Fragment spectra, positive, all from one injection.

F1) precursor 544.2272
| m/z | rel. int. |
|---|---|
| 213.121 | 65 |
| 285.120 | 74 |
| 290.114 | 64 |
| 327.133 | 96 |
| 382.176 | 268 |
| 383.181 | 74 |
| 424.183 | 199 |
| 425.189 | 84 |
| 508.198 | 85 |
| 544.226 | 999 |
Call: Best ion formula, uncertain: C25H35N3NaO9+. (p = 0.66). tR 3.5 min.
Peak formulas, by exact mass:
  544.226 precursor
  424.183 C21H27N3NaO5+
  382.176 C21H24N3O4+
  327.133 C16H20N2NaO4+
  290.114 C14H16N3O4+
  285.120 C10H21O9+
  213.121 C8H18N2NaO3+

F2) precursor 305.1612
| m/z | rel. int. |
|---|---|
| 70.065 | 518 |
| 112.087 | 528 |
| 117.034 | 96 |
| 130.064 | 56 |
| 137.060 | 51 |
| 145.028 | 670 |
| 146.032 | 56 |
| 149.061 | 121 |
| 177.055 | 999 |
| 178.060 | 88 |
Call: Likely formula C15H20N4O3 ([M+H]+, ion C15H21N4O3+). Likely class: Cinnamic acids and derivatives. (p = 0.80). tR 3.5 min.
Peak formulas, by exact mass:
  177.055 C10H9O3+
  145.028 C9H5O2+
  137.060 C8H9O2+
  130.064 C9H8N+
  117.034 C8H5O+
  112.087 C5H10N3+
  70.065 C4H8N+
Candidates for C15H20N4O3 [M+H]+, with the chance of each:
  COc1cc(C=CC(=O)NC2CCCN2C(=N)N)ccc1O (in silico), p=0.17
  COc1ccc(C=CC(=O)NC2CCCN2C(=N)N)cc1O, p=0.06
  none of these, p=0.77

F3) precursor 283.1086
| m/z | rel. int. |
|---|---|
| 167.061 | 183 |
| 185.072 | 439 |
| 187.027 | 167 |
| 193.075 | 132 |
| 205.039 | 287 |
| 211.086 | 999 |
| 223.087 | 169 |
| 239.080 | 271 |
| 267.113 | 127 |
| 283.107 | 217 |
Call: Likely formula C16H14N2O3 ([M+H]+, ion C16H15N2O3+). Likely class: Harmala alkaloids. (p = 0.84). tR 3.6 min.
Peak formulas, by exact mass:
  283.107 precursor
  223.087 C14H11N2O+ (C2H4O2 lost)
  211.086 C13H11N2O+ (C3H4O2 lost)
  193.075 C13H9N2+ (C3H6O3 lost)
  185.072 C11H9N2O+ (C5H6O2 lost)
  167.061 C11H7N2+

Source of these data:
Source given for the study: food metagenome
MS platform: maXis
Study design: Global FoodOmics survey of thousands of food and beverage samples, ethanol-extracted and profiled by untargeted LC-MS/MS. It includes a cider fermentation time series of apple juice and skin sampled over fermentation days across orchards and apple varieties.
This injection: method: C18 reverse phase, positive ESI, maXis Impact HD; extract: ethanol-water; material: food
Data set: GFOP - Food - Plate1-26;28
Tags: Food, Global FoodOmics, GFOP, Beverage
Accession: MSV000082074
